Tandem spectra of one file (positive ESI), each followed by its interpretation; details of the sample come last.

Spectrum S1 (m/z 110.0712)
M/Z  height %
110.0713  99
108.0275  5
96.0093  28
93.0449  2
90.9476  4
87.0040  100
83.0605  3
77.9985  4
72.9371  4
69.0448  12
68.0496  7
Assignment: C5H8N3+; most likely C5H7N3 as [M+H]+. No structure assigned. Some main peaks are unassigned, so the spectrum may be mixed. Observed at 857 s.

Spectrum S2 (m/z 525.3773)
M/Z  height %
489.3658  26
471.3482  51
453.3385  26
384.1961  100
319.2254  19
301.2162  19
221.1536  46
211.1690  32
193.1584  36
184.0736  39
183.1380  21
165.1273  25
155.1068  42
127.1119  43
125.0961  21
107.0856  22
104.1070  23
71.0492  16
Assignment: Small ions: 165.1273 C11H17O+, 155.1068 C9H15O2+, 127.1119 C8H15O+, 125.0961 C8H13O+, 107.0856 C8H11+, 104.1070 C5H14NO+, 71.0492 C4H7O+. Commonly read as 104.1070 (choline), though other structures fit. Observed at 859 s.

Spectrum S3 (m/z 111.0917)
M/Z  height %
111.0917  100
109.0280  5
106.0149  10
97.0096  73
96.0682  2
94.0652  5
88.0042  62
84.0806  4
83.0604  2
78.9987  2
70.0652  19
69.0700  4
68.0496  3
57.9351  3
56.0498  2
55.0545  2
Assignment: Ion formula probably C6H11N2+. Some main peaks are unassigned, so the spectrum may be mixed. Observed at 863 s.

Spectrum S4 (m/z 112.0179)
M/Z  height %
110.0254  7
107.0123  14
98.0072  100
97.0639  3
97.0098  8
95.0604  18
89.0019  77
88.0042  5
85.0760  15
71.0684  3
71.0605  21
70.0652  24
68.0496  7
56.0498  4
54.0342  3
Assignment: No confident match or formula. Observed at 864 s.

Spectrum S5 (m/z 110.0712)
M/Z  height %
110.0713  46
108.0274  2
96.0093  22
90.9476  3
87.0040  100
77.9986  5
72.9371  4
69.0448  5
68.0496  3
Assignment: Ion formula probably C5H8N3+. A better scan would help confirm this. Some main peaks are unassigned, so the spectrum may be mixed. Observed at 849 s.

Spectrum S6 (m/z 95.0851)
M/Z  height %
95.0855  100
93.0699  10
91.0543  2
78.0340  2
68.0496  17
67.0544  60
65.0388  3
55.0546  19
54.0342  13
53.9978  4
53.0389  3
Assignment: Ion formula C7H11+; adduct and structure open. A better scan would help confirm this. Estimated probability 0.92. Observed at 847 s.
Peaks:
53.0389 = C4H5+
55.0546 = C4H7+
65.0388 = C5H5+
67.0544 = C5H7+
95.0855 = C7H11+ precursor

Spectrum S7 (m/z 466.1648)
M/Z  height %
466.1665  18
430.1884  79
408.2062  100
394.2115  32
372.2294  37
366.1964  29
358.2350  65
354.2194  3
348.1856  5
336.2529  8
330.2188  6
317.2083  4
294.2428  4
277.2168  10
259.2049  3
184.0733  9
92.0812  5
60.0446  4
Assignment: Ion formula probably C20H36Cl3NNaO3+. This ion alone may not settle the call. Estimated probability 0.75. Observed at 865 s.
Peaks:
330.2188 = C18H33ClNO2+
348.1856 = C18H32Cl2NO+
366.1964 = C18H34Cl2NO2+
408.2062 = C20H36Cl2NO3+
430.1884 = C20H35Cl2NNaO3+
466.1665 = C20H36Cl3NNaO3+ precursor

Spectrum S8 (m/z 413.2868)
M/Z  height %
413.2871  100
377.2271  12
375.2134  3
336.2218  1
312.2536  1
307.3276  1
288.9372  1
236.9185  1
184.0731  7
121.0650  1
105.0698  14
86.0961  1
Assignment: Small ions: 121.0650 C8H9O+, 105.0698 C8H9+, 86.0961 C5H12N+. Observed at 854 s.

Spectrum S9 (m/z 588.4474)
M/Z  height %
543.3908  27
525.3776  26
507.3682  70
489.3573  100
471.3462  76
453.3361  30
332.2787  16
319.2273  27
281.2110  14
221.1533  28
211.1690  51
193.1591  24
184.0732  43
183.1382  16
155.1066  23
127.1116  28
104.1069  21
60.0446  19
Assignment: Neutral losses: C2H7N to 543.3908. Ranked ion formulas (unconfirmed): C32H62NO8+ (score 0.54, explains 92%). Assuming C32H62NO8+: fragment formulas: 543.3908 C30H55O8+, 525.3776 C30H53O7+, 507.3682 C30H51O6+, 489.3573 C30H49O5+, 471.3462 C30H47O4+, 332.2787 C18H38NO4+, 319.2273 C20H31O3+, 281.2110 C17H29O3+, 221.1533 C14H21O2+, 211.1690 C13H23O2+, 193.1591 C13H21O+, 183.1382 C11H19O2+, 155.1066 C9H15O2+, 127.1116 C8H15O+. Observed at 849 s.

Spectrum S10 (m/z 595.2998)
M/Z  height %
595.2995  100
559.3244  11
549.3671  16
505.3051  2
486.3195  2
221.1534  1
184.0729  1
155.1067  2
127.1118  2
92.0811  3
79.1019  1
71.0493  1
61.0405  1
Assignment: Neutral losses: HCl to 559.3244. Small ions: 155.1067 C9H15O2+, 127.1118 C8H15O+, 71.0493 C4H7O+. Observed at 858 s.

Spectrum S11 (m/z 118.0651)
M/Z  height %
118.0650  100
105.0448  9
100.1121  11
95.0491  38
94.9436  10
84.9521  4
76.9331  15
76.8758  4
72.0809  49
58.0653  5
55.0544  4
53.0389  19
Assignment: Ion formula C8H8N+; adduct and structure open. Observed at 852 s.

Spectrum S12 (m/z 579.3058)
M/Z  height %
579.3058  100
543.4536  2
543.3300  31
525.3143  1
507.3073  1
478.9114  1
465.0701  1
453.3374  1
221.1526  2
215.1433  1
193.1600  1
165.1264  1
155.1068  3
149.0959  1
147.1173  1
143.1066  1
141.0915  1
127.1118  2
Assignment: Neutral losses: HCl to 543.3300. Small ions: 155.1068 C9H15O2+, 127.1118 C8H15O+. Observed at 866 s.

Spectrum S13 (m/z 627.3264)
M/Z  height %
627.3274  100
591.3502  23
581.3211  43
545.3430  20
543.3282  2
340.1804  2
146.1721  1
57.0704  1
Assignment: Neutral losses: HCl to 591.3502, CH2O2 to 581.3211. Observed at 855 s.

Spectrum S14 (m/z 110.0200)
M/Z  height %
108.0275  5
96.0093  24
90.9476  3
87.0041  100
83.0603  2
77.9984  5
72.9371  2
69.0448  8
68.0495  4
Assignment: Probably not a sample metabolite as such: magnesium adduct ion, MgC2H4N3O+. A better scan would help confirm this. Estimated probability 0.90. Observed at 867 s.

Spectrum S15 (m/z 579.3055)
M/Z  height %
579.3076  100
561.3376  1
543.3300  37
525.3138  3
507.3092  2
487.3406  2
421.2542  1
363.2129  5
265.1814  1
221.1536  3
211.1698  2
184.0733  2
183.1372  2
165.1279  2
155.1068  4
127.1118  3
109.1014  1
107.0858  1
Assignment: Neutral losses: HCl to 543.3300. Small ions: 165.1279 C11H17O+, 155.1068 C9H15O2+, 127.1118 C8H15O+. Observed at 858 s.

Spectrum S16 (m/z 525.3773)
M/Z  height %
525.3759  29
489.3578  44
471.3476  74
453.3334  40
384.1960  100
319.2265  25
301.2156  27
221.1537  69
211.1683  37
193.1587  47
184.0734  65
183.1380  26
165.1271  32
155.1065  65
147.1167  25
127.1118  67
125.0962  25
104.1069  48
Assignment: Neutral losses: 2 H2O to 489.3578. Small ions: 165.1271 C11H17O+, 155.1065 C9H15O2+, 147.1167 C11H15+, 127.1118 C8H15O+, 125.0962 C8H13O+, 104.1069 C5H14NO+. Commonly read as 104.1069 (choline), though other structures fit. Observed at 851 s.

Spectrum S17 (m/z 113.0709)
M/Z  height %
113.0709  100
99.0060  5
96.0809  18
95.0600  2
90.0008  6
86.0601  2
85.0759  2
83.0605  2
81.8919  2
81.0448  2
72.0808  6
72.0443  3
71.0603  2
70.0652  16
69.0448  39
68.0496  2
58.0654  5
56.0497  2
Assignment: C5H9N2O+; most likely C5H8N2O as [M+H]+. No structure assigned. Estimated probability 0.84. Observed at 863 s.
Peaks:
56.0497 = C3H6N+
58.0654 = C3H8N+
68.0496 = C4H6N+
69.0448 = C3H5N2+
70.0652 = C4H8N+
71.0603 = C3H7N2+
72.0443 = C3H6NO+
81.0448 = C4H5N2+
83.0605 = C4H7N2+
85.0759 = C4H9N2+
86.0601 = C4H8NO+
95.0600 = C5H7N2+
113.0709 = C5H9N2O+ precursor
Possible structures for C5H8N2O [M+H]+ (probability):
OCCn1ccnc1, p=45%
something else, p=55%

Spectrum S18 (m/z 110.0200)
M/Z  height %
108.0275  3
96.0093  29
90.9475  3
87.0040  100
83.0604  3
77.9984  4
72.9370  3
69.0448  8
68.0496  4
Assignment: Probably not a sample metabolite as such: magnesium adduct ion, MgC2H4N3O+. A better scan would help confirm this. Estimated probability 0.90. Observed at 853 s.

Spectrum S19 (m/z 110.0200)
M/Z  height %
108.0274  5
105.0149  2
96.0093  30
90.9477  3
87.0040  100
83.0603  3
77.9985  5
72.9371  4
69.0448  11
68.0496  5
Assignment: Probably not a sample metabolite as such: magnesium adduct ion, MgC2H4N3O+. A better scan would help confirm this. Estimated probability 0.90. Observed at 860 s.

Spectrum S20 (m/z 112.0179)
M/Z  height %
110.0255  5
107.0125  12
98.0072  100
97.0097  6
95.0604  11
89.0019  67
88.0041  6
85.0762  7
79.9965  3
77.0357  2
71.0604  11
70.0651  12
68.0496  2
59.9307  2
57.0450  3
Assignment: No annotation. Observed at 856 s.

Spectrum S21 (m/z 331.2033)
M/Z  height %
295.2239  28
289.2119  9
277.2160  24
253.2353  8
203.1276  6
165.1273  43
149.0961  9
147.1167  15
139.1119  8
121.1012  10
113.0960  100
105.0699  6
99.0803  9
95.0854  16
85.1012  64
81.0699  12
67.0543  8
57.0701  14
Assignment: Small ions: 165.1273 C11H17O+, 149.0961 C10H13O+, 147.1167 C11H15+, 139.1119 C9H15O+, 121.1012 C9H13+, 113.0960 C7H13O+, 105.0699 C8H9+, 99.0803 C6H11O+, 95.0854 C7H11+, 85.1012 C6H13+, 81.0699 C6H9+, 67.0543 C5H7+, 57.0701 C4H9+. Observed at 859 s.

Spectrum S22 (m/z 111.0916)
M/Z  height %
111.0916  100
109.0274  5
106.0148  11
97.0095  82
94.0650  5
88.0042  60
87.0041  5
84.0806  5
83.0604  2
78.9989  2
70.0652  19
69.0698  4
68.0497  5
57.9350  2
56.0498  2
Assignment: Ion formula C6H11N2+; adduct and structure open. A better scan would help confirm this. Some main peaks are unassigned, so the spectrum may be mixed. Observed at 849 s.

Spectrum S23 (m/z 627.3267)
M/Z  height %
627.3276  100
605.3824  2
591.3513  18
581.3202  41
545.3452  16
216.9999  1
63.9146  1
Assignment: Neutral losses: HCl to 591.3513, CH2O2 to 581.3202. Observed at 864 s.

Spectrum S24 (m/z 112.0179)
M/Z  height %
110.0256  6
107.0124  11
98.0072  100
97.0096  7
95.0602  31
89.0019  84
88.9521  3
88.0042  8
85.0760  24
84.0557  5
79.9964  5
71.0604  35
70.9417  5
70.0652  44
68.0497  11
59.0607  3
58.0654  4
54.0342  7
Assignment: No confident match or formula. Observed at 847 s.

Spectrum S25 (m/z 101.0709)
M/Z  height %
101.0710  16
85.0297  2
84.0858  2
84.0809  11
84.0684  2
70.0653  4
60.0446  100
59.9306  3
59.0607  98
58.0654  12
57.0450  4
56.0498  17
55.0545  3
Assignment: Ion formula probably C4H9N2O+. Estimated probability 0.88. Observed at 861 s.
Peaks:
56.0498 = C3H6N+
58.0654 = C3H8N+
59.0607 = C2H7N2+
60.0446 = C2H6NO+
101.0710 = C4H9N2O+ precursor

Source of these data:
Sample origin: Homo sapiens
This injection: material: vaginal fluid; method: LC-MS/MS positive, data-dependent MS2 setting IE1
Study: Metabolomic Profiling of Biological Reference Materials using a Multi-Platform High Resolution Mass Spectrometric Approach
Tags: Metabolomics, Biofluid
Accession: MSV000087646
